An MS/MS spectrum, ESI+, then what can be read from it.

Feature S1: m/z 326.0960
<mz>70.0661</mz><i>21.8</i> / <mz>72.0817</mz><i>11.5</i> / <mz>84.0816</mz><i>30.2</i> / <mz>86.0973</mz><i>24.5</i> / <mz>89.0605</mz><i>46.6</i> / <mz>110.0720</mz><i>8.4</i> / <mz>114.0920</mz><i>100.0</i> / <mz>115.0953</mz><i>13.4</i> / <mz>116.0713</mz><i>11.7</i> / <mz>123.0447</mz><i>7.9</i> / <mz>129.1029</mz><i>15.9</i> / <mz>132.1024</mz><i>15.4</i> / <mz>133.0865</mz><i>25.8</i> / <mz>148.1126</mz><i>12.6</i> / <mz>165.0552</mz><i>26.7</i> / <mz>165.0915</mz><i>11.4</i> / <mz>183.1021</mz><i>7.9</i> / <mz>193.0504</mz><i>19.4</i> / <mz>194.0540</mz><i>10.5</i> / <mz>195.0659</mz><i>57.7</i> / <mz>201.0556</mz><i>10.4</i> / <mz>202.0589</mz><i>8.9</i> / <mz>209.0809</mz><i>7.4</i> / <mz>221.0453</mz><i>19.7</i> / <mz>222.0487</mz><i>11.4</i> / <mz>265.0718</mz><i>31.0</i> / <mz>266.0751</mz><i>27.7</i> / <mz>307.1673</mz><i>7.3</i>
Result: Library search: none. No formula scored well. Losses from the precursor: C2H4O2 to 266.0751, C5H8O4 to 194.0540. Small ions: 116.0713 C5H10NO2+, 114.0920 C6H12NO+, 110.0720 C5H8N3+, 89.0605 C4H9O2+, 86.0973 C5H12N+, 84.0816 C5H10N+, 72.0817 C4H10N+, 70.0661 C4H8N+. Possible markers: 89.0605 (polyethylene glycol unit), 86.0973 (leucine or isoleucine immonium), 84.0816 (lysine or pipecolate immonium). Retention time: 10.1 min.

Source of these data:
Species: Mus musculus
Acquired on: Q-Exactive
Study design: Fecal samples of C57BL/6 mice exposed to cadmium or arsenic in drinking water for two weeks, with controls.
Medium: drinking water
Method: nanoLC Q-Exactive positive DDA
Strain: C57BL/6
Material: feces
Time: 2 weeks exposure
Project: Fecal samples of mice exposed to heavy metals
